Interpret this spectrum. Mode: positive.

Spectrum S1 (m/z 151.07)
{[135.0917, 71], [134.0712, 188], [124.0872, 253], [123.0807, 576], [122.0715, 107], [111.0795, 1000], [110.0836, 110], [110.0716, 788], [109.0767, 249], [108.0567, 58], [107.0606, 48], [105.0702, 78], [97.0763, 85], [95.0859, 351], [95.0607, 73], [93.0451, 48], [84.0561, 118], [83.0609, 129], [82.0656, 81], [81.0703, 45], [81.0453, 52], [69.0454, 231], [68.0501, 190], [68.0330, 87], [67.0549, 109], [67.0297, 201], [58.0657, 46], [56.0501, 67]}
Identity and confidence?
Fragments with one fitting formula: 97.0763 C5H9N2+. No confident formula. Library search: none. Eluted at 560 s.

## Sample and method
Organism or sample type: Euphorbiaceae
Instrument: Q-Exactive Plus
Preparation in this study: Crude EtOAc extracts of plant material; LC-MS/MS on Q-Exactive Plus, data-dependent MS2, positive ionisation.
Material: plant crude extract
Setting: New Caledonia
Extract: ethyl acetate
Method: Q-Exactive Plus, ddMS2, positive mode
Study: New Caledonian Euphorbiaceae part2
Repository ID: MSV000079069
